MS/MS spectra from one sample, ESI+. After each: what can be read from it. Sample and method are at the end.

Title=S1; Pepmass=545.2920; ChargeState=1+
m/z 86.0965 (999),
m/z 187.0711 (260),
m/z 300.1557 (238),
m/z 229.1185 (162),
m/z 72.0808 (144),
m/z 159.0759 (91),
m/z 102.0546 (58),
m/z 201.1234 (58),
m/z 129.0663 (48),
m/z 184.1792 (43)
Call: Small ions: 159.0759 C6H11N2O3+, 102.0546 C4H8NO2+, 86.0965 C5H12N+, 72.0808 C4H10N+. No confident formula. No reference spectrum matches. Observed at 141 s.

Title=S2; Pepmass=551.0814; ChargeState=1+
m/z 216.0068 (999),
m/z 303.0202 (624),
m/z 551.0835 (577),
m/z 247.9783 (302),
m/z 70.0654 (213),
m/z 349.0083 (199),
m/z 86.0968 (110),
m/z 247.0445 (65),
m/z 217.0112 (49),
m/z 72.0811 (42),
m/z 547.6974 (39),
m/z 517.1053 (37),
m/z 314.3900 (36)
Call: Small ions: 86.0968 C5H12N+, 70.0654 C4H8N+. No confident formula. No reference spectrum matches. Observed at 356 s.

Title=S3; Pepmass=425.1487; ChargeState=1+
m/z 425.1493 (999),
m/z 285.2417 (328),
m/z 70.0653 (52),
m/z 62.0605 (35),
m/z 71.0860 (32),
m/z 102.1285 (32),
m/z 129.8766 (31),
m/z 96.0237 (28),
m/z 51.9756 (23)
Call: Small ions: 102.1285 C6H16N+, 71.0860 C5H11+, 70.0653 C4H8N+, 62.0605 C2H8NO+. No confident formula. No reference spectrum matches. Observed at 388 s.

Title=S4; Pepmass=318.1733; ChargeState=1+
m/z 258.1520 (999) "C13H24NO2S+ loss of C2H4O2",
m/z 318.1737 (564) "precursor",
m/z 169.1047 (423) "C10H17S+ loss of C5H11NO4",
m/z 301.1451 (413),
m/z 214.1801 (297) "C12H24NO2+ loss of C3H4O2S",
m/z 154.1590 (276) "C10H20N+ loss of C5H8O4S",
m/z 212.1478 (260),
m/z 135.1165 (258) "C10H15+ loss of C5H13NO4S",
m/z 99.0265 (257) "C5H7S+",
m/z 183.1201 (255) "C11H19S+ loss of C4H9NO4",
m/z 93.0699 (197) "C7H9+",
m/z 101.0420 (168) "C5H9S+",
m/z 95.0855 (152) "C7H11+",
m/z 170.1904 (150) "C11H24N+ loss of C4H4O4S",
m/z 163.0280 (137),
m/z 81.0701 (135) "C6H9+",
m/z 300.1624 (86) "C15H26NO3S+ loss of H2O",
m/z 69.0703 (86) "C5H9+"
Call: Ion C15H28NO4S+, likely [M+H]+ of C15H27NO4S; structure open. Class: Carboxylic acids and derivatives. Estimated probability 0.83. Observed at 322 s.
Ranked candidates for C15H27NO4S [M+H]+: 0.13 CCCCCCCCCC1(CC(=O)O)NC(C(=O)O)CS1 (in silico); 0.87 something else

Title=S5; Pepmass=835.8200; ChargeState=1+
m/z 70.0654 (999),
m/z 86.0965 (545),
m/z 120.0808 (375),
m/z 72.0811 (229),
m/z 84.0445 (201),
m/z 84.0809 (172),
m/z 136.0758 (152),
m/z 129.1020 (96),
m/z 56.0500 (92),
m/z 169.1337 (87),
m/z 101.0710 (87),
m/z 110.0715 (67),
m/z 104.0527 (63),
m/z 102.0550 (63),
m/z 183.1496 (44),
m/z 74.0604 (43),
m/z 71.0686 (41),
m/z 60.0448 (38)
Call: Small ions: 169.1337 C9H17N2O+, 136.0758 C8H10NO+, 120.0808 C8H10N+, 110.0715 C5H8N3+, 102.0550 C4H8NO2+, 101.0710 C4H9N2O+, 86.0965 C5H12N+, 84.0809 C5H10N+, 84.0445 C4H6NO+, 72.0811 C4H10N+, 70.0654 C4H8N+, 56.0500 C3H6N+. No confident formula. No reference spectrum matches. Observed at 370 s.

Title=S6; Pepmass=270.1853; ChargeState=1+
m/z 270.1849 (999) "precursor",
m/z 242.1904 (262) "C17H24N+ loss of CO",
m/z 242.1544 (239) "C16H20NO+ loss of C2H4",
m/z 228.1369 (203),
m/z 132.0806 (101) "C9H10N+ loss of C9H14O",
m/z 109.1013 (65) "C8H13+ loss of C10H11NO",
m/z 214.1593 (48) "C15H20N+ loss of C3H4O",
m/z 57.0702 (45) "C4H9+",
m/z 71.0859 (43) "C5H11+ loss of C13H13NO",
m/z 95.0856 (41) "C7H11+ loss of C11H13NO",
m/z 93.0698 (40) "C7H9+ loss of C11H15NO",
m/z 67.0546 (39) "C5H7+",
m/z 212.1079 (36) "C14H14NO+ loss of C4H10",
m/z 227.1286 (34),
m/z 107.0850 (32) "C8H11+ loss of C10H13NO",
m/z 81.0699 (31) "C6H9+ loss of C12H15NO",
m/z 69.0702 (31) "C5H9+",
m/z 186.0911 (31) "C12H12NO+ loss of C6H12"
Call: Ion formula probably C18H24NO+. Estimated probability 0.69. Observed at 383 s.

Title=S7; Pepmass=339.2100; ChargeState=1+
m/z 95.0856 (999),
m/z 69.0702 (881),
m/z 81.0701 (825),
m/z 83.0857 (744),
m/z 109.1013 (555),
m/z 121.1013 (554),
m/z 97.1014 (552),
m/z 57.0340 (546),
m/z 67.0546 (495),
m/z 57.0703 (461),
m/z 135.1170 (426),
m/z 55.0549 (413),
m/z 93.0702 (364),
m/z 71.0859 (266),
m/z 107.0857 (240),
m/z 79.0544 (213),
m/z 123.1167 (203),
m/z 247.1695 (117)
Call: Small ions: 135.1170 C10H15+, 123.1167 C9H15+, 121.1013 C9H13+, 109.1013 C8H13+, 107.0857 C8H11+, 97.1014 C7H13+, 95.0856 C7H11+, 93.0702 C7H9+, 83.0857 C6H11+, 81.0701 C6H9+, 79.0544 C6H7+, 71.0859 C5H11+, 69.0702 C5H9+, 67.0546 C5H7+, 57.0703 C4H9+, 57.0340 C3H5O+, 55.0549 C4H7+. Candidate ion formulas, none certain: C26H27+ (92% of fragment height). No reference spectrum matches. Observed at 423 s.

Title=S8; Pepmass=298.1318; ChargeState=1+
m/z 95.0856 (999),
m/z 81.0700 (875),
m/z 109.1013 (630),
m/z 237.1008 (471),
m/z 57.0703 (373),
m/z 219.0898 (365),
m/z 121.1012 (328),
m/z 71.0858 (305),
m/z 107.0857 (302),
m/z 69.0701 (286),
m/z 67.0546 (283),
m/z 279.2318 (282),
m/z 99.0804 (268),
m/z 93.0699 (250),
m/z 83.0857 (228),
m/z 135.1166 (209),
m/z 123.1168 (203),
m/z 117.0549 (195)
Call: Small ions: 135.1166 C10H15+, 123.1168 C9H15+, 121.1012 C9H13+, 117.0549 C5H9O3+, 109.1013 C8H13+, 107.0857 C8H11+, 99.0804 C6H11O+, 95.0856 C7H11+, 93.0699 C7H9+, 83.0857 C6H11+, 81.0700 C6H9+, 71.0858 C5H11+, 69.0701 C5H9+, 67.0546 C5H7+, 57.0703 C4H9+. Candidate ion formulas, none certain: C14H21ClN3O2+ (78% of fragment height); C11H24NO6S+ (77% of fragment height). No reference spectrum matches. Observed at 421 s.

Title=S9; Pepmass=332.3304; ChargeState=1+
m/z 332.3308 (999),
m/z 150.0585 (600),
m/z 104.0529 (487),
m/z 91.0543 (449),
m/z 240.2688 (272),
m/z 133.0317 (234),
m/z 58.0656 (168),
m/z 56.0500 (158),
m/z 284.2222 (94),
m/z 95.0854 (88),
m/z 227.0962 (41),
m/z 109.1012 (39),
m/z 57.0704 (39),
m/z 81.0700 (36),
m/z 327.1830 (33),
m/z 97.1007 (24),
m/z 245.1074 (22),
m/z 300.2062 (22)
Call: The ion is C23H42N+. Observed at 436 s.

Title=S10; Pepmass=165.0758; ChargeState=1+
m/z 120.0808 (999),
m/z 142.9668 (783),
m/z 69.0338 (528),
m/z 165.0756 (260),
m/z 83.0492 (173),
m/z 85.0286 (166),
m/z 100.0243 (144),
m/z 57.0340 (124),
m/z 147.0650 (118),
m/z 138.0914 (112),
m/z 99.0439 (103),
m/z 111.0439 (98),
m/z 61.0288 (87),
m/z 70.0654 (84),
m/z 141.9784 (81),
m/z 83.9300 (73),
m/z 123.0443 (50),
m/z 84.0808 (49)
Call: Losses from the precursor: H2O to 147.0650. Small ions: 99.0439 C5H7O2+, 70.0654 C4H8N+, 61.0288 C2H5O2+, 57.0340 C3H5O+. No confident formula. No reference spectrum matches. Observed at 137 s.

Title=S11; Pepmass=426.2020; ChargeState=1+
m/z 136.0757 (999) "C8H10NO+",
m/z 299.1385 (457) "C17H19N2O3+ loss of C6H9NO2",
m/z 72.0810 (271) "C4H10N+",
m/z 327.1333 (80) "C18H19N2O4+ loss of C5H9NO",
m/z 70.0654 (69) "C4H8N+",
m/z 120.0808 (47) "C8H10N+",
m/z 86.0966 (47) "C5H12N+",
m/z 137.0788 (35),
m/z 300.1412 (29),
m/z 116.0709 (25),
m/z 299.1042 (15),
m/z 55.0548 (11),
m/z 84.0444 (10)
Call: Ion formula probably C23H28N3O5+. Estimated probability 0.75. Observed at 299 s.

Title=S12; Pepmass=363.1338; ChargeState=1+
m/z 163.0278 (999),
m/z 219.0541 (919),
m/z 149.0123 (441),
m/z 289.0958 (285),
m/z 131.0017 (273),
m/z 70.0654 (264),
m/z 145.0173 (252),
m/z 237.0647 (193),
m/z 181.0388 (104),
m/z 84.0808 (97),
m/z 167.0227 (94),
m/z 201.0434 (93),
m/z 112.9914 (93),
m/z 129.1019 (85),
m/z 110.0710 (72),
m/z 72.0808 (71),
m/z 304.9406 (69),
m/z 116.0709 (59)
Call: Small ions: 116.0709 C5H10NO2+, 110.0710 C5H8N3+, 84.0808 C5H10N+, 72.0808 C4H10N+, 70.0654 C4H8N+. No confident formula. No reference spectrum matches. Observed at 128 s.

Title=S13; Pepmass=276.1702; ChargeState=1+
m/z 129.1021 (999) "C6H13N2O+ loss of C9H9NO",
m/z 84.0808 (281) "C5H10N+ loss of C10H12N2O2",
m/z 276.1702 (174) "precursor",
m/z 120.0809 (165) "C8H10N+ loss of C7H12N2O2",
m/z 70.0655 (162) "C4H8N+",
m/z 86.0964 (81) "C5H12N+ loss of C10H10N2O2",
m/z 110.0714 (80) "C5H8N3+ loss of C10H14O2",
m/z 130.1056 (31),
m/z 116.0704 (28),
m/z 72.0810 (28),
m/z 253.8833 (26),
m/z 188.0706 (21),
m/z 84.0446 (21),
m/z 84.9598 (18),
m/z 205.0962 (18),
m/z 113.0594 (17),
m/z 146.0808 (17),
m/z 114.0552 (15)
Call: Ion formula probably C15H22N3O2+. Estimated probability 0.60. Observed at 182 s.
Ranked candidates for C15H23N3O3 [M+H-H2O]+: 0.07 phenylalanyllysine, NCCCCC(NC(=O)C(N)Cc1ccccc1)C(=O)O; 0.05 Lysylphenylalanine, NCCCCC(N)C(=O)NC(Cc1ccccc1)C(=O)O; 0.88 something else

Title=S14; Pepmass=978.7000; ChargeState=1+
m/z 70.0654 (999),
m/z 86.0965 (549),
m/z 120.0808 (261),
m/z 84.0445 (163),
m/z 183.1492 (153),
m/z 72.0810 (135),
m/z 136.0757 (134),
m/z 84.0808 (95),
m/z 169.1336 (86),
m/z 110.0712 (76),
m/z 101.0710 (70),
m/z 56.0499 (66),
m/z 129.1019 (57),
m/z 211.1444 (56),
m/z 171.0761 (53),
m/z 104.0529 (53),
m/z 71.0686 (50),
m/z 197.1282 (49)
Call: Small ions: 171.0761 C7H11N2O3+, 169.1336 C9H17N2O+, 136.0757 C8H10NO+, 120.0808 C8H10N+, 110.0712 C5H8N3+, 101.0710 C4H9N2O+, 86.0965 C5H12N+, 84.0808 C5H10N+, 84.0445 C4H6NO+, 72.0810 C4H10N+, 70.0654 C4H8N+, 56.0499 C3H6N+. No confident formula. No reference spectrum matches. Observed at 332 s.

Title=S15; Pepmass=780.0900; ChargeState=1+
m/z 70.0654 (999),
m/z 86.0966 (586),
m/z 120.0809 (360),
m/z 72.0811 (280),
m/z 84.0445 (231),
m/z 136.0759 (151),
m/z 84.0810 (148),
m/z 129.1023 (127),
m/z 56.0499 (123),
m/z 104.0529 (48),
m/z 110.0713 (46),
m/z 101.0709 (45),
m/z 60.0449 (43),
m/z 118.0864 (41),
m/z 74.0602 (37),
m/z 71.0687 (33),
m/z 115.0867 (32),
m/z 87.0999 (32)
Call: Small ions: 136.0759 C8H10NO+, 129.1023 C6H13N2O+, 120.0809 C8H10N+, 86.0966 C5H12N+, 84.0810 C5H10N+, 84.0445 C4H6NO+, 72.0811 C4H10N+, 70.0654 C4H8N+, 56.0499 C3H6N+. No confident formula. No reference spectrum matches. Observed at 371 s.

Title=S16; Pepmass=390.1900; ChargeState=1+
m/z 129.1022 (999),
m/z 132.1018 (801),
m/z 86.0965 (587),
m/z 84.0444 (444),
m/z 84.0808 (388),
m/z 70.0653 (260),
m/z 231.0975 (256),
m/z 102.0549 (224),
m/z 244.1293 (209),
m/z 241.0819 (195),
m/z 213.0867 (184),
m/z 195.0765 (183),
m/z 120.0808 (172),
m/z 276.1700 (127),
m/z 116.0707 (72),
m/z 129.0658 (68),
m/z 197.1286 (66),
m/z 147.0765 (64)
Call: Small ions: 147.0765 C5H11N2O3+, 132.1018 C6H14NO2+, 129.1022 C6H13N2O+, 129.0658 C5H9N2O2+, 120.0808 C8H10N+, 116.0707 C5H10NO2+, 102.0549 C4H8NO2+, 86.0965 C5H12N+, 84.0808 C5H10N+, 84.0444 C4H6NO+, 70.0653 C4H8N+. No confident formula. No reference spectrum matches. Observed at 154 s.

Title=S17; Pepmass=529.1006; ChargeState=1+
m/z 485.1112 (999) "C21H26N4NaO2S3+ loss of CO2",
m/z 329.0386 (589),
m/z 141.0481 (372) "C6H9N2S+",
m/z 324.0772 (340) "C15H15N3NaO2S+",
m/z 529.0997 (331) "precursor",
m/z 326.0926 (313),
m/z 155.0639 (269) "C7H11N2S+",
m/z 237.0492 (223),
m/z 225.0641 (220),
m/z 430.0694 (217) "C18H21N3NaO2S3+ loss of C4H5NO2",
m/z 228.0095 (186) "C10H7NNaO2S+",
m/z 302.0956 (170),
m/z 223.0514 (159),
m/z 439.1246 (151),
m/z 486.1129 (142),
m/z 249.0662 (127),
m/z 162.0555 (110) "C9H8NO2+",
m/z 221.0353 (98)
Call: Ion C22H26N4NaO4S3+, likely [M+Na]+ of C22H26N4O4S3; structure open. Estimated probability 0.90. Observed at 371 s.

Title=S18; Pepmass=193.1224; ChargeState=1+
m/z 193.1225 (999) "precursor",
m/z 135.0441 (100) "C8H7O2+ loss of C4H10",
m/z 123.0442 (63) "C7H7O2+ loss of C5H10",
m/z 111.9684 (39),
m/z 58.0656 (34),
m/z 81.0336 (23) "C5H5O+ loss of C7H12O",
m/z 95.0857 (21) "C7H11+ loss of C5H6O2",
m/z 169.9906 (17),
m/z 129.9791 (16),
m/z 81.0702 (16) "C6H9+ loss of C6H8O2",
m/z 146.9740 (15),
m/z 95.0492 (13) "C6H7O+ loss of C6H10O",
m/z 67.0546 (13) "C5H7+ loss of C7H10O2",
m/z 128.0192 (12),
m/z 105.0699 (11) "C8H9+ loss of C4H8O2",
m/z 119.0857 (11) "C9H11+ loss of C3H6O2",
m/z 152.0821 (11),
m/z 133.1010 (11) "C10H13+ loss of C2H4O2"
Call: Ion C12H17O2+, likely [M+H]+ of C12H16O2; structure open. Estimated probability 0.84. Observed at 426 s.

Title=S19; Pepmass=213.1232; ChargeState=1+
m/z 70.0654 (999) "C4H8N+ loss of C6H9NO3",
m/z 149.0121 (259),
m/z 213.1235 (251) "precursor",
m/z 116.0705 (204) "C5H10NO2+ loss of C5H7NO",
m/z 149.9405 (109),
m/z 131.0015 (78),
m/z 167.0231 (65),
m/z 131.9299 (62),
m/z 141.0002 (53),
m/z 88.0759 (45) "C4H10NO+ loss of C6H7NO2",
m/z 86.0965 (43) "C5H12N+ loss of C5H5NO3",
m/z 71.0687 (41),
m/z 95.0491 (41) "C6H7O+ loss of C4H10N2O2",
m/z 56.9652 (28),
m/z 158.0268 (28),
m/z 72.0811 (23),
m/z 172.9552 (12)
Call: Ion C10H17N2O3+, likely [M+H]+ of C10H16N2O3; structure open. This spectrum alone may not be enough to confirm it. Estimated probability 0.70. Observed at 130 s.
Ranked candidates for C10H16N2O3 [M+H]+: 0.35 Pro-Pro, O=C(O)C1CCCN1C(=O)C1CCCN1; 0.65 something else

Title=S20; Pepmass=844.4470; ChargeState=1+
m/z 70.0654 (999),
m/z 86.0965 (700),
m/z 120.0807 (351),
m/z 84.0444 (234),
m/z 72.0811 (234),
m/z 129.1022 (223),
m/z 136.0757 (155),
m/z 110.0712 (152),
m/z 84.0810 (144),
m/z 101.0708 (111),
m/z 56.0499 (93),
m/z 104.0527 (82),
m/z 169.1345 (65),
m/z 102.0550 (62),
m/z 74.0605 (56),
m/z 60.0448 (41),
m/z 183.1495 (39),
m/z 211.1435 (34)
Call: Small ions: 136.0757 C8H10NO+, 129.1022 C6H13N2O+, 120.0807 C8H10N+, 110.0712 C5H8N3+, 102.0550 C4H8NO2+, 101.0708 C4H9N2O+, 86.0965 C5H12N+, 84.0810 C5H10N+, 84.0444 C4H6NO+, 74.0605 C3H8NO+, 72.0811 C4H10N+, 70.0654 C4H8N+, 56.0499 C3H6N+. No confident formula. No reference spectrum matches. Observed at 334 s.

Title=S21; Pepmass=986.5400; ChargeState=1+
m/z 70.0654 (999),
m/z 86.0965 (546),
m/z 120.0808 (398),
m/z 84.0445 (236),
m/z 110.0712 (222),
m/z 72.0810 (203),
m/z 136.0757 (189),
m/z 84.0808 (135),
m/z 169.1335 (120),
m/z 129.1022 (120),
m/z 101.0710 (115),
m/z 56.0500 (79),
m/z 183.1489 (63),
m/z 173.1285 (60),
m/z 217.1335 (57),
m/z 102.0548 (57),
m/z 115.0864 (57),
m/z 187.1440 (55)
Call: Small ions: 173.1285 C8H17N2O2+, 169.1335 C9H17N2O+, 136.0757 C8H10NO+, 129.1022 C6H13N2O+, 120.0808 C8H10N+, 115.0864 C5H11N2O+, 110.0712 C5H8N3+, 102.0548 C4H8NO2+, 101.0710 C4H9N2O+, 86.0965 C5H12N+, 84.0808 C5H10N+, 84.0445 C4H6NO+, 72.0810 C4H10N+, 70.0654 C4H8N+, 56.0500 C3H6N+. No confident formula. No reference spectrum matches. Observed at 370 s.

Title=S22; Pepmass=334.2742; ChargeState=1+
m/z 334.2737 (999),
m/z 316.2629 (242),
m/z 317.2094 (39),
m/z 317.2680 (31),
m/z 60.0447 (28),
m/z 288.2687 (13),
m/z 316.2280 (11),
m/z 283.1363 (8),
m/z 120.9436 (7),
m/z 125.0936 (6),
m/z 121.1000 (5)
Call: Losses from the precursor: H2O to 316.2629. Candidate ion formulas, none certain: C21H36NO2+ (49% of fragment height). Top candidate: [M+H]+ of C21H35NO2. If C21H36NO2+: peaks explained: 316.2629 C21H34NO+, 288.2687 C20H34N+, 60.0447 C2H6NO+. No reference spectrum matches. Observed at 351 s.

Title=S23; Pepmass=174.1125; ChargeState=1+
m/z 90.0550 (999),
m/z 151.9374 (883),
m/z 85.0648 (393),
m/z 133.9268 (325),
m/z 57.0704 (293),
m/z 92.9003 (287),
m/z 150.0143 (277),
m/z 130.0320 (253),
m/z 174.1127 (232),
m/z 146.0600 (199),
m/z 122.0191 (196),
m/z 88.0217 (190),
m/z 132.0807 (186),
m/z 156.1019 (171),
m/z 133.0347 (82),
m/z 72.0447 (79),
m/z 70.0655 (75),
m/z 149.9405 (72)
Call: Ion C8H16NO3+, likely [M+H]+ of C8H15NO3; structure open. Observed at 132 s.

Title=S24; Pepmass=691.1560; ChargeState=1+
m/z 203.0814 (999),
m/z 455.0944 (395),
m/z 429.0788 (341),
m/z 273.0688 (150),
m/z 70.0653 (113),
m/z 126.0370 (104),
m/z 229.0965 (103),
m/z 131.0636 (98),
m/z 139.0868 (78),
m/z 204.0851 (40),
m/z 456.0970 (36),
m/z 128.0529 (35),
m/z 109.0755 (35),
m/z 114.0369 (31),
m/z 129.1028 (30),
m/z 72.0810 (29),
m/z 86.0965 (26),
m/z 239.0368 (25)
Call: Small ions: 139.0868 C7H11N2O+, 70.0653 C4H8N+. No confident formula. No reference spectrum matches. Observed at 367 s.

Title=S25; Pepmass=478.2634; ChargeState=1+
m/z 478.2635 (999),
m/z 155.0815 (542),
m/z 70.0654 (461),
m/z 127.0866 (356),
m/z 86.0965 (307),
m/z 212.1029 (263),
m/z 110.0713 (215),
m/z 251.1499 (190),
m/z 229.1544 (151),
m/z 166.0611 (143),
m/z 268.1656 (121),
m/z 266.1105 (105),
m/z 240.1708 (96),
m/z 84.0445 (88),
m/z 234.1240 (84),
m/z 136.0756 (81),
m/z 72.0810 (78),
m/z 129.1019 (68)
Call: Small ions: 155.0815 C7H11N2O2+, 136.0756 C8H10NO+, 127.0866 C6H11N2O+, 110.0713 C5H8N3+, 86.0965 C5H12N+, 84.0445 C4H6NO+, 72.0810 C4H10N+, 70.0654 C4H8N+. No confident formula. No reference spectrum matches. Observed at 201 s.

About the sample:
Source given for the study: food fermentation metagenome
Instrument: Q Exactive
Preparation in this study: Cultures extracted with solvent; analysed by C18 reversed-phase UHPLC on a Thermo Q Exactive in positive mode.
Method: C18 RP-UHPLC positive, Q Exactive
Dataset: cheese cultures - Jan 2018
Accession: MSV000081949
